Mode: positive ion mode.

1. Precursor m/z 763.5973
86.097;12 <C5H12N+>, 125.000;6 <C2H6O4P+>, 184.074;100 <C5H15NO4P+>, 185.077;36, 186.078;28, 763.598;11 <precursor>.
Result: Best ion formula, uncertain: C41H84N2O8P+. Eluted at 5.7 min.

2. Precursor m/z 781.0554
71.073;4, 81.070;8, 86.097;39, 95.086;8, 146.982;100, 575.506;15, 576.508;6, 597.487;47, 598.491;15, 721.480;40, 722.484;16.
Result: Small ions: 95.086 C7H11+, 86.097 C5H12N+, 81.070 C6H9+. No confident formula. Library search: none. Eluted at 5.1 min.

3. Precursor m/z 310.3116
71.086;11 <C5H11+>, 81.070;6 <C6H9+>, 83.086;21 <C6H11+>, 95.086;6 <C7H11+>, 97.101;19 <C7H13+>, 100.076;7 <C5H10NO+>, 107.086;6 <C8H11+>, 109.101;8 <C8H13+>, 111.081;7 <C7H11O+>, 111.117;12 <C8H15+>, 114.092;7 <C6H12NO+>, 121.101;7 <C9H13+>, 125.097;5 <C8H13O+>, 135.117;6 <C10H15+>, 149.133;6 <C11H17+>, 275.274;13 <C20H35+ (loss of H2O + NH3)>, 293.285;22 <C20H37O+ (loss of NH3)>, 310.311;100 <precursor>.
Result: C20H40NO+; most likely C20H39NO as [M+H]+. No structure assigned. Eluted at 3.3 min.

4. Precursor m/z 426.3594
85.029;100 <C4H5O2+>, 196.799;12, 426.359;93 <precursor>.
Result: Best ion formula, uncertain: C25H48NO4+. Eluted at 1.8 min.

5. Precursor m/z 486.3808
71.086;6 <C5H11+>, 80.992;5, 88.112;10, 89.060;21, 89.996;5, 121.065;19 <C8H9O+>, 133.086;26, 165.092;20 <C10H13O2+>, 186.949;6, 247.210;8, 315.181;84 <C16H27O6+>, 413.026;6, 441.322;37 <C25H45O6+ (loss of C2H7N)>, 486.381;100 <precursor>.
Result: C27H52NO6+; most likely C27H48O6 as [M+NH4]+. No structure assigned. Eluted at 1.7 min.

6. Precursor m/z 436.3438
71.086;10 <C5H11+>, 149.024;100 <C8H5O3+>, 154.096;6, 167.035;23 <C8H7O4+>, 213.146;6, 227.763;7, 269.220;6, 271.717;6, 304.179;8.
Result: C26H46NO4+; most likely C26H42O4 as [M+NH4]+. No structure assigned. Class: Benzene and substituted derivatives. Eluted at 2.9 min.
Ranked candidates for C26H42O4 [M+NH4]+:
  Dinonyl phthalate, CCCCCCCCCOC(=O)c1ccccc1C(=O)OCCCCCCCCC (11%)
  Octyl decyl phthalate, CCCCCCCCCCOC(=O)c1ccccc1C(=O)OCCCCCCCC (5%)
  1-O-heptyl 2-O-undecyl benzene-1,2-dicarboxylate, CCCCCCCCCCCOC(=O)c1ccccc1C(=O)OCCCCCCC (4%)
  bis(2-ethylheptyl) benzene-1,2-dicarboxylate, CCCCCC(CC)COC(=O)c1ccccc1C(=O)OCC(CC)CCCCC (3%)
  not listed (77%)

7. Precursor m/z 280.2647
71.086;7 <C5H11+>, 81.070;35 <C6H9+>, 83.086;17 <C6H11+>, 95.086;40 <C7H11+>, 97.102;9 <C7H13+>, 109.101;32 <C8H13+>, 121.101;10 <C9H13+>, 123.118;8 <C9H15+>, 133.102;11 <C10H13+>, 147.118;7 <C11H15+>, 149.024;100, 150.027;95, 163.149;10 <C12H19+>, 165.166;7, 168.037;7, 245.226;35 <C18H29+ (loss of H2O + NH3)>, 263.239;43 <C18H31O+ (loss of NH3)>, 280.265;45 <precursor>.
Result: Composition C18H34NO+; not identified further. Eluted at 3.8 min.

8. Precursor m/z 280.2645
71.086;25 <C5H11+>, 81.070;75 <C6H9+>, 83.086;42 <C6H11+>, 95.086;69 <C7H11+>, 97.101;32 <C7H13+>, 109.102;51 <C8H13+>, 121.101;28 <C9H13+>, 123.117;29 <C9H15+>, 133.102;25 <C10H13+>, 135.117;21 <C10H15+>, 147.118;21 <C11H15+>, 149.024;91, 150.027;88, 161.133;21, 163.148;21 <C12H19+>, 245.227;74 <C18H29+ (loss of H2O + NH3)>, 263.238;100 <C18H31O+ (loss of NH3)>, 280.266;97 <precursor>.
Result: A weak lead: FA 18:2 amide, C18H33NO, [M+H]+. Eluted at 12.3 min.

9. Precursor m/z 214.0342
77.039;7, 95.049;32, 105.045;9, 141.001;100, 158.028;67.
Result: No confident formula. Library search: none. Eluted at 7.0 min.

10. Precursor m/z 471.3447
76.875;5, 90.977;11, 95.086;7 <C7H11+>, 109.100;5, 117.055;100 <C5H9O3+>, 155.917;6, 169.040;5, 197.983;22, 304.175;8, 320.259;82 <C20H34NO2+>, 337.286;21 <C20H37N2O2+>, 394.293;8, 436.311;7, 453.331;8, 471.345;89 <precursor>.
Result: C25H47N2O6+; most likely C25H46N2O6 as [M+H]+. No structure assigned. This ion alone may not settle the call. Eluted at 2.9 min.

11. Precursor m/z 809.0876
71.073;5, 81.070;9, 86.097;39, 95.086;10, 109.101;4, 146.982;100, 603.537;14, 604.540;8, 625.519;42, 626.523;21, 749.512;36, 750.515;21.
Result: Small ions: 95.086 C7H11+, 86.097 C5H12N+, 81.070 C6H9+. Commonly read as 86.097 (leucine or isoleucine immonium), though other structures fit. No confident formula. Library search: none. Eluted at 5.8 min.

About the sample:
Source: Homo sapiens
Acquired on: Thermo Q Exactive Plus Orbitrap
Preparation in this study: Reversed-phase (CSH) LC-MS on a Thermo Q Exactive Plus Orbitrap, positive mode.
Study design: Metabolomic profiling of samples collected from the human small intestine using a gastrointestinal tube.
Data set: ST001794 GI tube dataset CSHpos
Repository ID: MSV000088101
